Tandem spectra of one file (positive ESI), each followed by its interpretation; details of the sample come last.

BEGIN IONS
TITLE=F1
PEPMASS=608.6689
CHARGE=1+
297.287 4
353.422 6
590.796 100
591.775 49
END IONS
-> Tentative composition C41H86NO+. RT = 71.8 min

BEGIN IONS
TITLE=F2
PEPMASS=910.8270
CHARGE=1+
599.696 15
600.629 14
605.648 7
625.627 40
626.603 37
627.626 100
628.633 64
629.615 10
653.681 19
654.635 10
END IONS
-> Tentative composition C59H108NO5+. A better scan would help confirm this. Estimated probability 0.66. RT = 71.8 min.
Peaks: 625.627 C44H81O+ | 627.626 C40H83O4+ | 653.681 C43H89O3+

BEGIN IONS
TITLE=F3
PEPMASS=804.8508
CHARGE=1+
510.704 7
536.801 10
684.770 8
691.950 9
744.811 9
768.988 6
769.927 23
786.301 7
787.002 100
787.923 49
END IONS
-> Tentative composition C54H110NO2+. A better scan would help confirm this. RT = 71.9 min

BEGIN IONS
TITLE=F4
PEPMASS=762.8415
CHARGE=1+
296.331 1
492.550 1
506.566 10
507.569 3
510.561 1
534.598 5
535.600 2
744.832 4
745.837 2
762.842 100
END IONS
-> Tentatively hexadecyl-hydroxy-dioctadecylazanium, CCCCCCCCCCCCCCCCCC[N+](O)(CCCCCCCCCCCCCCCC)CCCCCCCCCCCCCCCCCC or a related isomer (C52H108NO, [M]+). Estimated probability 0.69. RT = 71.9 min.
Ranked candidates for C52H108NO [M]+: hexadecyl-hydroxy-dioctadecylazanium, CCCCCCCCCCCCCCCCCC[N+](O)(CCCCCCCCCCCCCCCC)CCCCCCCCCCCCCCCCCC: 69% | other: 31%
Peaks: 296.331 C20H42N+ | 492.550 C34H70N+ | 506.566 C35H72N+ | 510.561 C34H72NO+ | 534.598 C37H76N+ | 744.832 C52H106N+ (H2O lost) | 762.842 C52H108NO+ precursor

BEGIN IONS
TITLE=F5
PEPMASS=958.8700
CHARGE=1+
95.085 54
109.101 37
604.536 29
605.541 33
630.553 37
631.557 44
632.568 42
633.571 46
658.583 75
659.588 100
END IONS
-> Small ions: 109.101 C8H13+, 95.085 C7H11+. No confident formula. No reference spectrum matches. RT = 71.9 min

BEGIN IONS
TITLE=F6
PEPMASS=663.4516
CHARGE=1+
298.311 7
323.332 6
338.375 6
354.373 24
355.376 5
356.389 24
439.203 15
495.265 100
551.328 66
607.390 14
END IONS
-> [M+H]+ of C42H63O4P; best candidate, uncertain: Tris(2,4-di-tert-butylphenyl)phosphate, CC(C)(C)c1ccc(OP(=O)(Oc2ccc(C(C)(C)C)cc2C(C)(C)C)Oc2ccc(C(C)(C)C)cc2C(C)(C)C)c(C(C)(C)C)c1. Estimated probability 0.64. RT = 72.0 min.
Ranked candidates for C42H63O4P [M+H]+: Tris(2,4-di-tert-butylphenyl)phosphate, CC(C)(C)c1ccc(OP(=O)(Oc2ccc(C(C)(C)C)cc2C(C)(C)C)Oc2ccc(C(C)(C)C)cc2C(C)(C)C)c(C(C)(C)C)c1: 64% | other: 36%
Peaks: 323.332 C22H43O+ | 439.203 C26H32O4P+ | 495.265 C30H40O4P+ (C12H24 lost) | 551.328 C34H48O4P+ (C8H16 lost) | 607.390 C38H56O4P+ (C4H8 lost)

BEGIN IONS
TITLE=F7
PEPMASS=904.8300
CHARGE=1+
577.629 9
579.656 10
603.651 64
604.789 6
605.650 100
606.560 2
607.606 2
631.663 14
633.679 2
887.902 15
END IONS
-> The ion is C57H110NO6+. A better scan would help confirm this. RT = 72.0 min

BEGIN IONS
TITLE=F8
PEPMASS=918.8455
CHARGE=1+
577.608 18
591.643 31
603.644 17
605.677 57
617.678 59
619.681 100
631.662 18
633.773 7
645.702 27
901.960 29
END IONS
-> Tentative composition C58H112NO6+. RT = 72.1 min

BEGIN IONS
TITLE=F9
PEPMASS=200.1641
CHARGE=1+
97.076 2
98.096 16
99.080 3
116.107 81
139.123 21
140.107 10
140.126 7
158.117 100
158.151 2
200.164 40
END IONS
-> Ion C11H22NO2+, likely [M+H]+ of C11H21NO2; structure open. Estimated probability 0.74. RT = 72.2 min.
Peaks: 98.096 C6H12N+ (C5H10O2 lost) | 116.107 C6H14NO+ (C5H8O lost) | 140.107 C8H14NO+ (C3H8O lost) | 158.117 C8H16NO2+ (C3H6 lost) | 200.164 C11H22NO2+ precursor

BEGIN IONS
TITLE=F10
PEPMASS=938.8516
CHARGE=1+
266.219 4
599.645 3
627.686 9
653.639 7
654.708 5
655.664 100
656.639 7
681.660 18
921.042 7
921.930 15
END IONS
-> Tentative composition C61H112NO5+. Estimated probability 0.51. RT = 72.3 min.
Peaks: 655.664 C45H85NO+•

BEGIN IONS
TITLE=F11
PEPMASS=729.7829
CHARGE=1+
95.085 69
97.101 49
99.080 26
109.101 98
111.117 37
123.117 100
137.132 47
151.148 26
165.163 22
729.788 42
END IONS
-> Ranked ion formulas (unconfirmed): C51H101O+ (90% of fragment height). The first would be C51H100O as [M+H]+. If C51H101O+: peaks explained: 165.163 C12H21+, 151.148 C11H19+, 137.132 C10H17+, 123.117 C9H15+, 111.117 C8H15+, 109.101 C8H13+, 99.080 C6H11O+, 97.101 C7H13+, 95.085 C7H11+. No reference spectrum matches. RT = 72.4 min

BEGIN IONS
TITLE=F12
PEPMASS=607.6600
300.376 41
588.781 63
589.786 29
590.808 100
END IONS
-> Likely inorganic or metal-containing ion. Estimated probability 0.65. RT = 72.4 min

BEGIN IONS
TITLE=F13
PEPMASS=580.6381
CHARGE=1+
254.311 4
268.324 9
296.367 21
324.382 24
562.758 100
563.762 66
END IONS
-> Likely inorganic or metal-containing ion. Estimated probability 0.80. RT = 72.6 min

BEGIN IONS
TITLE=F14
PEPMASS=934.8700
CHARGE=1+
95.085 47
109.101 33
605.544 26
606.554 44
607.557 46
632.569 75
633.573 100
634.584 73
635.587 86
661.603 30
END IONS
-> Small ions: 109.101 C8H13+, 95.085 C7H11+. No confident formula. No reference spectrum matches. RT = 72.6 min

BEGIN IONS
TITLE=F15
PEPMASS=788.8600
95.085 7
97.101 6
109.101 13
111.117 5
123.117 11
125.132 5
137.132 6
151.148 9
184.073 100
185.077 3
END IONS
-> Small ions: 151.148 C11H19+, 137.132 C10H17+, 125.132 C9H17+, 123.117 C9H15+, 109.101 C8H13+, 97.101 C7H13+, 95.085 C7H11+. No confident formula. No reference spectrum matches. RT = 72.6 min

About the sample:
Organism: Homo sapiens
Mass spectrometer: LTQ Orbitrap Velos
Preparation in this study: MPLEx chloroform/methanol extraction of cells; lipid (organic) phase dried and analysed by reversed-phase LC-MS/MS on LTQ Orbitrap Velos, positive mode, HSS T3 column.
Material: primary human airway epithelial cells
Treatment: mock infection
Extract: MPLEx chloroform/methanol, lipid phase
Method: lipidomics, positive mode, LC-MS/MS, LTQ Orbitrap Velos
Time: 48 h
Project: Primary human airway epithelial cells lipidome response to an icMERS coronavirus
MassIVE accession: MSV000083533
